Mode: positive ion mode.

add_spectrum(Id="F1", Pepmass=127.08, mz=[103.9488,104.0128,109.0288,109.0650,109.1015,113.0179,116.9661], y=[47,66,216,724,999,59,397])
No annotation. tR 58 s.

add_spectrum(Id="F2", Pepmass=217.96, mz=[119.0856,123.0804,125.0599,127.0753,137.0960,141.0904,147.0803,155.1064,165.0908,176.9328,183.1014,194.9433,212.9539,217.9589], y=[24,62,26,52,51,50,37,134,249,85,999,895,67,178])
Likely inorganic or metal-containing ion. This scan alone may not settle the call. Estimated probability 0.78. tR 56 s.

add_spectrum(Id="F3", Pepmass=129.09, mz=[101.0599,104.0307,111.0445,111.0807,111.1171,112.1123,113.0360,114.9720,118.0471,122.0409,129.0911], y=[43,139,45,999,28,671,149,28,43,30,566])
Fragments with one fitting formula: 111.0807 C7H11O+. tR 58 s.

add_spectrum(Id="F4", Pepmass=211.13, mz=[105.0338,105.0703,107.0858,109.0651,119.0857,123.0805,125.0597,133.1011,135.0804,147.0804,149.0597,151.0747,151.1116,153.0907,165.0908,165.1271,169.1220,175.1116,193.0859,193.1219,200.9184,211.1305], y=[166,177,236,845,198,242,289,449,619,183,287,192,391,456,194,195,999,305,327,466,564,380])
Fragments with one fitting formula: 169.1220 C10H17O2+, 135.0804 C9H11O+. tR 57 s.

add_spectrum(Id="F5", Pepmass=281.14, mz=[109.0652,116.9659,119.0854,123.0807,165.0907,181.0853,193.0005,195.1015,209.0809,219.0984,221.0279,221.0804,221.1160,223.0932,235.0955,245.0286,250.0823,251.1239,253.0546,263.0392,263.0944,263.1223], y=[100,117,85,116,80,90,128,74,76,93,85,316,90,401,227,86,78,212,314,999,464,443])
Fragments with one fitting formula: 123.0807 C8H11O+, 119.0854 C9H11+, 109.0652 C7H9O+. tR 56 s.

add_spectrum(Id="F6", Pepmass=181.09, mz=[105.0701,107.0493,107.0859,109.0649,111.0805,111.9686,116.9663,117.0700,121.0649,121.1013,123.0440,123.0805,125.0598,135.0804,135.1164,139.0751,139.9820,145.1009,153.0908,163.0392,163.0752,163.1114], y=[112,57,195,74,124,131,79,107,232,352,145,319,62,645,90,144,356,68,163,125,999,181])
Fragments with one fitting formula: 135.1164 C10H15+. tR 59 s.

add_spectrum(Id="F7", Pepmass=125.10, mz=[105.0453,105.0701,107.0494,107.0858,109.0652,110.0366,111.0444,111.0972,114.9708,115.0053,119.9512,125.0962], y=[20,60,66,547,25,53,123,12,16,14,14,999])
Not annotated. tR 58 s.

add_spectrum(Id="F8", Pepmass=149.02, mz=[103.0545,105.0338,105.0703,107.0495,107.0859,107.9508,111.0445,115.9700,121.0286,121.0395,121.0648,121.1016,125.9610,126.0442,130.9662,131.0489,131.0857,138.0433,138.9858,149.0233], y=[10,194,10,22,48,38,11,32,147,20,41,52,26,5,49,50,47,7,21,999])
Unknown. tR 56 s.

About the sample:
The study covers: Homo sapiens, Felis catus
Mass spectrometer: qExactive
Sample: extract: 70% methanol swab extract; method: C18 reversed phase, positive mode, QExactive, data-dependent MS/MS
Data set: Fermentation Festival Samples GNPS
Keywords: Fermentation
